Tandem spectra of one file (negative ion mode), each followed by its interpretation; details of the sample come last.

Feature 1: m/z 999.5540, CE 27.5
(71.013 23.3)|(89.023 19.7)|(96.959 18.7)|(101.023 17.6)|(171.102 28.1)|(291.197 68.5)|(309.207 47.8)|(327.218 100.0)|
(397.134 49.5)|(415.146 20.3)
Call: Ion formula probably C51H83O19-. Estimated probability 0.59.
Peak assignments: 171.102 = C9H15O3-; 291.197 = C18H27O3-; 309.207 = C18H29O4-; 327.218 = C18H31O5-; 397.134 = C15H25O12-; 415.146 = C15H27O13-

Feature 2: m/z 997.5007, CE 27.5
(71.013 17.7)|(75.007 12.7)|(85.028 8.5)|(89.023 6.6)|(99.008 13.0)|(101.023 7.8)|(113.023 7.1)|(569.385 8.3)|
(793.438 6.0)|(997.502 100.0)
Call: C50H77O20-; most likely C50H78O20 as [M-H]-. No structure assigned.

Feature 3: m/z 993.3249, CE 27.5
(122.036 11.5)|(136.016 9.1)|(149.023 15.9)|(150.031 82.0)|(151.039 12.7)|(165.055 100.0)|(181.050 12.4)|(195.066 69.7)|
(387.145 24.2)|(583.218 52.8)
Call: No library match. No confident formula. Small ions: 150.031 C6H4N3O2-, 122.036 C5H4N3O-.

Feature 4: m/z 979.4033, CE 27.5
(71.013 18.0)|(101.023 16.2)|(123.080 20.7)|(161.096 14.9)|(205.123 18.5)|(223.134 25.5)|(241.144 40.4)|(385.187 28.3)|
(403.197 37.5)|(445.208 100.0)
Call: Ion formula probably C44H67O24-. Estimated probability 0.63.
Peak assignments: 161.096 = C11H13O-; 205.123 = C13H17O2-; 223.134 = C13H19O3-; 241.144 = C13H21O4-; 385.187 = C19H29O8-; 403.197 = C19H31O9-; 445.208 = C21H33O10-

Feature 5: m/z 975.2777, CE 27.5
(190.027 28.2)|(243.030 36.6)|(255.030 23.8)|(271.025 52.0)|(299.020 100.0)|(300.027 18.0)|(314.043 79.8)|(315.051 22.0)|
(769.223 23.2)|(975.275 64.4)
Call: C45H51O24-; most likely C45H52O24 as [M-H]-. No structure assigned. Class: Flavonoids. Estimated probability 0.75.
Peak assignments: 190.027 = C10H6O4-•; 243.030 = C13H7O5-; 300.027 = C15H8O7-•; 314.043 = C16H10O7-•; 315.051 = C16H11O7-; 975.275 = C45H51O24- (precursor)
Candidates for C45H52O24 [M-H]-, with the chance of each: COc1cc(-c2oc3cc(OC4OC(C)C(O)C(O)C4O)cc(O)c3c(=O)c2OC2OC(COC(=O)C=Cc3cc(OC)c(O)c(OC)c3)C(O)C(O)C2OC2OC(C)C(O)C(O)C2O)ccc1O, p=0.21; something else, p=0.79

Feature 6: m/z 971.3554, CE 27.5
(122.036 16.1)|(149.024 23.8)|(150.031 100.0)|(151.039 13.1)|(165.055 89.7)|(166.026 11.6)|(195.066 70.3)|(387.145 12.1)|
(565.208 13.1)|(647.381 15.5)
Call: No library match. No confident formula. Small ions: 150.031 C6H4N3O2-, 122.036 C5H4N3O-.

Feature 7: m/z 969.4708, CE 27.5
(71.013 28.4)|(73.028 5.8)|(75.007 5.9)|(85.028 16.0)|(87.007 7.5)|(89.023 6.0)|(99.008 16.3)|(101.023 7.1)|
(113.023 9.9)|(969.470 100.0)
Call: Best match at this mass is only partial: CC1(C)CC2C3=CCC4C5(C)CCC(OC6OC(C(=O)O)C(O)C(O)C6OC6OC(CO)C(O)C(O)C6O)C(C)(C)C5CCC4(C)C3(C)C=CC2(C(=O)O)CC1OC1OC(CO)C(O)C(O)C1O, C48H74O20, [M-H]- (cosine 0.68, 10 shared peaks). No confident formula.

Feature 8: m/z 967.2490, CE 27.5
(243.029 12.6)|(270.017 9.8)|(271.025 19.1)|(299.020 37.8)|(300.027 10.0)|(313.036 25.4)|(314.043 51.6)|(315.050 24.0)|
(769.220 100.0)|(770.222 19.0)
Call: C40H52ClO25-; most likely C40H52O25 as [M+Cl]-. No structure assigned. Estimated probability 0.75.
Peak assignments: 243.029 = C13H7O5-; 300.027 = C15H8O7-•; 313.036 = C16H9O7-; 314.043 = C16H10O7-•; 315.050 = C16H11O7-
Candidates for C40H52O25 [M+Cl]-, with the chance of each: COc1cc(-c2oc3cc(OC4OC(CO)C(O)C(O)C4O)cc(O)c3c(=O)c2OC2OC(COC3OC(C)C(O)C(O)C3O)C(O)C(O)C2OC2OC(C)C(O)C(O)C2O)ccc1O, p=0.14; something else, p=0.86

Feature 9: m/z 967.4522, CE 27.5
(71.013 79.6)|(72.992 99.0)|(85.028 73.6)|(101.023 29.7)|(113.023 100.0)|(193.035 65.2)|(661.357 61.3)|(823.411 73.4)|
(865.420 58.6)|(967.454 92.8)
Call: C48H71O20-; most likely C48H72O20 as [M-H]-. No structure assigned.

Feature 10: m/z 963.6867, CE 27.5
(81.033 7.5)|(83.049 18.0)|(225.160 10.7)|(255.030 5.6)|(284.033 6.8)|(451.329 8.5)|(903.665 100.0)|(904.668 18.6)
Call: [M+CH3COO]- of C48H88N8O8; best candidate, uncertain: O=C1CCCCC(=O)NCCCCCCNC(=O)CCCCC(=O)NCCCCCCNC(=O)CCCCC(=O)NCCCCCCNC(=O)CCCCC(=O)NCCCCCCN1. Estimated probability 0.67.
Peak assignments: 225.160 = C12H21N2O2-; 903.665 = C48H87N8O8-
Candidates for C48H88N8O8 [M+CH3COO]-, with the chance of each: O=C1CCCCC(=O)NCCCCCCNC(=O)CCCCC(=O)NCCCCCCNC(=O)CCCCC(=O)NCCCCCCNC(=O)CCCCC(=O)NCCCCCCN1, p=0.67; something else, p=0.33

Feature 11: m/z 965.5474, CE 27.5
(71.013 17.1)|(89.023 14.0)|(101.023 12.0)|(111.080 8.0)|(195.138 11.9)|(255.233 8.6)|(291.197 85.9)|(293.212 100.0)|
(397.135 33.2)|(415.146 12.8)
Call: Ion formula probably C51H81O17-. Estimated probability 0.77.
Peak assignments: 195.138 = C12H19O2-; 255.233 = C16H31O2-; 291.197 = C18H27O3-; 293.212 = C18H29O3-; 397.135 = C15H25O12-; 415.146 = C15H27O13-

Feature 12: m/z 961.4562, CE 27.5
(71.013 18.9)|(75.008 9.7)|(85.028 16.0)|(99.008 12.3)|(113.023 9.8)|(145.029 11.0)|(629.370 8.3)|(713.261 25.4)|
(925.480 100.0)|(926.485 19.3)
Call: Ion formula probably C47H74ClO18-. Estimated probability 0.83.
Peak assignments: 145.029 = C9H5O2-; 629.370 = C36H53O9-; 925.480 = C47H73O18-

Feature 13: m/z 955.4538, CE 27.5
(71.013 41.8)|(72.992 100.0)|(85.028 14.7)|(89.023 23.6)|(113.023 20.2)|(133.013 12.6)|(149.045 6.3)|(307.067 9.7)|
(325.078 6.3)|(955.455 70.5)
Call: C47H71O20-; most likely C47H72O20 as [M-H]-. No structure assigned.

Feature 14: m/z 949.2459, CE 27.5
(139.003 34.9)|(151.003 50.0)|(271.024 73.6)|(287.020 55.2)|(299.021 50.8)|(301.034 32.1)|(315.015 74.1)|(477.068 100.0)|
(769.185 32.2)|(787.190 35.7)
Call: C39H49O27-; most likely C39H50O27 as [M-H]-. No structure assigned. Class: Flavonoids. Estimated probability 0.84.
Peak assignments: 477.068 = C21H17O13-; 769.185 = C33H37O21-

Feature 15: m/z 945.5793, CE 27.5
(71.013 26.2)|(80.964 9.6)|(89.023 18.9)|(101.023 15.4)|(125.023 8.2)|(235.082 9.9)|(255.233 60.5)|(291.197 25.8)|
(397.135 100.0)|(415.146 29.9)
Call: Ion formula probably C49H85O17-. Estimated probability 0.57.
Peak assignments: 235.082 = C9H15O7-; 255.233 = C16H31O2-; 291.197 = C18H27O3-; 397.135 = C15H25O12-; 415.146 = C15H27O13-

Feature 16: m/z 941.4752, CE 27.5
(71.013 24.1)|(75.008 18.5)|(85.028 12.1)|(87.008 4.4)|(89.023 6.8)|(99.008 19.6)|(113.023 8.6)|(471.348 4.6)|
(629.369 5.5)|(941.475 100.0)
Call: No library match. No confident formula.

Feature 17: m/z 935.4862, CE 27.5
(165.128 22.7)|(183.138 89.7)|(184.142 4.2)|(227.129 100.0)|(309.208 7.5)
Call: Ion formula probably C45H75O20-. Estimated probability 0.51.
Peak assignments: 165.128 = C11H17O-; 183.138 = C11H19O2-; 227.129 = C12H19O4-; 309.208 = C18H29O4-

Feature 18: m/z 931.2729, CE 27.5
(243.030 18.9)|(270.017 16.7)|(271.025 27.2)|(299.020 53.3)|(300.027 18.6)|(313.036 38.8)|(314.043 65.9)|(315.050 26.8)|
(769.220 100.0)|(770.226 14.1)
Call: Tentatively COc1cc(-c2oc3cc(OC4OC(CO)C(O)C(O)C4O)cc(O)c3c(=O)c2OC2OC(COC3OC(C)C(O)C(O)C3O)C(O)C(O)C2OC2OC(C)C(O)C(O)C2O)ccc1O or a related isomer (C40H52O25, [M-H]-). Class: Flavonoids. Estimated probability 0.53.
Peak assignments: 243.030 = C13H7O5-; 300.027 = C15H8O7-•; 313.036 = C16H9O7-; 314.043 = C16H10O7-•; 315.050 = C16H11O7-; 769.220 = C34H41O20-
Candidates for C40H52O25 [M-H]-, with the chance of each: COc1cc(-c2oc3cc(OC4OC(CO)C(O)C(O)C4O)cc(O)c3c(=O)c2OC2OC(COC3OC(C)C(O)C(O)C3O)C(O)C(O)C2OC2OC(C)C(O)C(O)C2O)ccc1O, p=0.12; COc1cc(-c2oc3cc(O)cc(O)c3c(=O)c2OC2OC(COC3OC(C)C(O)C(O)C3O)C(O)C(O)C2OC2OC(C)C(O)C(O)C2O)ccc1OC1OC(CO)C(O)C(O)C1O (in silico), p=0.05; something else, p=0.83

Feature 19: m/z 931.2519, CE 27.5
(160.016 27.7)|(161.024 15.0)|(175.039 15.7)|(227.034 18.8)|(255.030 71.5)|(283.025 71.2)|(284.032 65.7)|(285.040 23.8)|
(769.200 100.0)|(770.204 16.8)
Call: C43H47O23-; most likely C43H48O23 as [M-H]-. No structure assigned. Class: Flavonoids. Estimated probability 0.96.
Peak assignments: 161.024 = C9H5O3-; 175.039 = C10H7O3-; 227.034 = C13H7O4-; 284.032 = C15H8O6-•; 285.040 = C15H9O6-; 769.200 = C37H37O18-
Candidates for C43H48O23 [M-H]-, with the chance of each: COc1cc(C=CC(=O)OCC2OC(Oc3c(-c4ccc(O)cc4)oc4cc(OC5OC(CO)C(O)C(O)C5O)cc(O)c4c3=O)C(OC3OC(C)C(O)C(O)C3O)C(O)C2O)ccc1O (in silico), p=0.09; COc1cc(C=CC(=O)OCC2OC(OC3C(Oc4c(-c5ccc(O)cc5)oc5cc(OC6OC(CO)C(O)C(O)C6O)cc(O)c5c4=O)OC(C)C(O)C3O)C(O)C(O)C2O)ccc1O (in silico), p=0.05; something else, p=0.86

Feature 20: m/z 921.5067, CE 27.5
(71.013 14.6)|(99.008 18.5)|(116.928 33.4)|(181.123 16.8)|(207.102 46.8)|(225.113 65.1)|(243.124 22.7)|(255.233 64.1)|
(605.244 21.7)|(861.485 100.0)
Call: Ion formula probably C45H77O19-. Estimated probability 0.59.
Peak assignments: 181.123 = C11H17O2-; 207.102 = C12H15O3-; 225.113 = C12H17O4-; 243.124 = C12H19O5-; 255.233 = C16H31O2-; 605.244 = C27H41O15-; 861.485 = C43H73O17-

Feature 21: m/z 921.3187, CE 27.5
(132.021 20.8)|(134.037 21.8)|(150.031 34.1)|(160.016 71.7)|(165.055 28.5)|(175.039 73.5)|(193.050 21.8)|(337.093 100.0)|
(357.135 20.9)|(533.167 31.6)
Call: Ion formula probably C47H53O19-. Estimated probability 0.73.
Peak assignments: 134.037 = C8H6O2-•; 150.031 = C8H6O3-•; 165.055 = C9H9O3-; 175.039 = C10H7O3-; 193.050 = C10H9O4-; 337.093 = C16H17O8-; 357.135 = C20H21O6-; 533.167 = C26H29O12-

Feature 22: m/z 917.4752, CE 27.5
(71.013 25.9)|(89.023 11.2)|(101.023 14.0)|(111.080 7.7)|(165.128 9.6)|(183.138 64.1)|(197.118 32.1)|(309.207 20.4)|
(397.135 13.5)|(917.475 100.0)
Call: Ion formula probably C45H73O19-. Estimated probability 0.78.
Peak assignments: 165.128 = C11H17O-; 183.138 = C11H19O2-; 197.118 = C11H17O3-; 309.207 = C18H29O4-; 397.135 = C15H25O12-; 917.475 = C45H73O19- (precursor)

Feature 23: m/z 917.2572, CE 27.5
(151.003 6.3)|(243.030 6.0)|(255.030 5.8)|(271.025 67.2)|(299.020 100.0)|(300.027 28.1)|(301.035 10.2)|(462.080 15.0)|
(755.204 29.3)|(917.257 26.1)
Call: C39H49O25-; most likely C39H50O25 as [M-H]-. No structure assigned. Class: Flavonoids. Estimated probability 0.99.
Peak assignments: 243.030 = C13H7O5-; 301.035 = C15H9O7-; 462.080 = C21H18O12-•; 755.204 = C33H39O20-; 917.257 = C39H49O25- (precursor)
Candidates for C39H50O25 [M-H]-, with the chance of each: CC1OC(OCC2OC(Oc3c(-c4ccc(O)c(O)c4)oc4cc(OC5OC(CO)C(O)C(O)C5O)cc(O)c4c3=O)C(OC3OC(C)C(O)C(O)C3O)C(O)C2O)C(O)C(O)C1O, p=0.19; something else, p=0.81

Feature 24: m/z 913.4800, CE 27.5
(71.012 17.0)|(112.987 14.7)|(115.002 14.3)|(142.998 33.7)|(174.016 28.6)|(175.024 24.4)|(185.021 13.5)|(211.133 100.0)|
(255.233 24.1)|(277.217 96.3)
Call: Ion formula probably C46H73O18-. Estimated probability 0.65.
Peak assignments: 112.987 = C4HO4-; 174.016 = C6H6O6-•; 175.024 = C6H7O6-; 211.133 = C12H19O3-; 255.233 = C16H31O2-; 277.217 = C18H29O2-

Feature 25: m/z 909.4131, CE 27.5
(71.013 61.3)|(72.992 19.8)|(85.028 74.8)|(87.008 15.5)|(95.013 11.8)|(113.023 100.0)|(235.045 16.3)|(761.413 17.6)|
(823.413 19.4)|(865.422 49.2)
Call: The ion is C45H65O19-.

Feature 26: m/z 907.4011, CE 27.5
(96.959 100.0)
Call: Ion formula probably C42H67O19S-.

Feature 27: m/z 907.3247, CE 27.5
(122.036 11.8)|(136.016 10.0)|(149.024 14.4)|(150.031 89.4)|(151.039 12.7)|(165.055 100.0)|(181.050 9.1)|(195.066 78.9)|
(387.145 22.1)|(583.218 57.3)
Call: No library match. No confident formula. Losses from the precursor: C12H20O10 to 583.218. Small ions: 150.031 C6H4N3O2-, 122.036 C5H4N3O-.

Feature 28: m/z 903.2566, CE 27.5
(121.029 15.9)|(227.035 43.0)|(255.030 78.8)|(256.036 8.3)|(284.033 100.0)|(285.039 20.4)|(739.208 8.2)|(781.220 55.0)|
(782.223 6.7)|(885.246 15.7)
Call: C42H47O22-; most likely C42H48O22 as [M-H]-. No structure assigned. Class: Flavonoids. Estimated probability 0.80.
Peak assignments: 227.035 = C13H7O4-; 284.033 = C15H8O6-•; 739.208 = C33H39O19-; 781.220 = C35H41O20-; 885.246 = C42H45O21-

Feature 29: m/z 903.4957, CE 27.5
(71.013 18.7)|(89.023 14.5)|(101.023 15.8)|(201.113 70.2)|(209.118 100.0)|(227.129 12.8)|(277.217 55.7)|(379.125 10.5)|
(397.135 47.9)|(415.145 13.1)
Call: Ion formula probably C45H75O18-. Estimated probability 0.63.
Peak assignments: 201.113 = C10H17O4-; 209.118 = C12H17O3-; 227.129 = C12H19O4-; 277.217 = C18H29O2-; 379.125 = C15H23O11-; 397.135 = C15H25O12-; 415.145 = C15H27O13-

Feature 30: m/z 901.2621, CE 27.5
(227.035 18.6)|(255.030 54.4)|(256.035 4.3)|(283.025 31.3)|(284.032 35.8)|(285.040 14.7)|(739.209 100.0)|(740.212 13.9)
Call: C39H49O24-; most likely C39H50O24 as [M-H]-. No structure assigned. Class: Flavonoids. Estimated probability 0.98.
Peak assignments: 227.035 = C13H7O4-; 284.032 = C15H8O6-•; 285.040 = C15H9O6-; 739.209 = C33H39O19-
Candidates for C39H50O24 [M-H]-, with the chance of each: CC1OC(OCC2OC(Oc3c(-c4ccc(O)cc4)oc4cc(OC5OC(CO)C(O)C(O)C5O)cc(O)c4c3=O)C(OC3OC(C)C(O)C(O)C3O)C(O)C2O)C(O)C(O)C1O, p=0.19; something else, p=0.81

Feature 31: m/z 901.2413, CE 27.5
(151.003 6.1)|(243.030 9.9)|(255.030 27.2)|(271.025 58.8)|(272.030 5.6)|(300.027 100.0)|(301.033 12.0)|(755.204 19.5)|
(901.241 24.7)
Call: C42H45O22-; most likely C42H46O22 as [M-H]-. No structure assigned. Class: Flavonoids. Estimated probability 0.99.
Peak assignments: 243.030 = C13H7O5-; 300.027 = C15H8O7-•; 755.204 = C33H39O20-; 901.241 = C42H45O22- (precursor)
Candidates for C42H46O22 [M-H]-, with the chance of each: Sarmenoside II, CC1OC(Oc2cc(O)c3c(=O)c(OC4OC(C)C(O)C(O)C4OC4OC(COC(=O)C=Cc5ccc(O)cc5)C(O)C(O)C4O)c(-c4ccc(O)c(O)c4)oc3c2)C(O)C(O)C1O, p=0.03; CC1OC(Oc2cc(O)c3c(=O)c(OC4OC(COC(=O)C=Cc5ccc(O)cc5)C(O)C(O)C4OC4OC(C)C(O)C(O)C4O)c(-c4ccc(O)c(O)c4)oc3c2)C(O)C(O)C1O, p=0.03; CC1OC(OCC2OC(Oc3c(-c4ccc(O)c(O)c4)oc4cc(O)cc(O)c4c3=O)C(OC3OC(C)C(OC(=O)C=Cc4ccc(O)cc4)C(O)C3O)C(O)C2O)C(O)C(O)C1O (in silico), p=0.03; CC1OC(OCC2OC(Oc3c(-c4ccc(O)c(O)c4)oc4cc(O)cc(O)c4c3=O)C(OC(=O)C=Cc3ccc(O)cc3)C(OC3OC(C)C(O)C(O)C3O)C2O)C(O)C(O)C1O (in silico), p=0.03; something else, p=0.88

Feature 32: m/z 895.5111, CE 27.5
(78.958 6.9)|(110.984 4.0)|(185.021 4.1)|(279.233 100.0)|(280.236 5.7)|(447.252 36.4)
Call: Ion formula probably C44H81O14P2-. Estimated probability 0.60.
Peak assignments: 185.021 = C4H10O6P-; 279.233 = C18H31O2-; 447.252 = C22H40O7P-

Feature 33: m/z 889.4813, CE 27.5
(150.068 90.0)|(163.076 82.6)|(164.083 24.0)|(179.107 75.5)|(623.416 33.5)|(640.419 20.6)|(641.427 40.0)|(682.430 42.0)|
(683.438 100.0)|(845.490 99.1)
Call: Ion formula probably C44H73O18-. Estimated probability 0.63.
Peak assignments: 150.068 = C9H10O2-•; 163.076 = C10H11O2-; 164.083 = C10H12O2-•; 179.107 = C11H15O2-; 623.416 = C35H59O9-; 640.419 = C35H60O10-•; 641.427 = C35H61O10-; 682.430 = C37H62O11-•; 683.438 = C37H63O11-; 845.490 = C43H73O16-

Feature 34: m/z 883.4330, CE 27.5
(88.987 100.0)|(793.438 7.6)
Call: Ion formula probably C44H67O18-.

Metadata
Source given for the study: Sesbania cannabina
MS platform: Q Exactive
Dataset: Reference metabolome of Sesbania cannabina, several tissues, redundant spectra removed
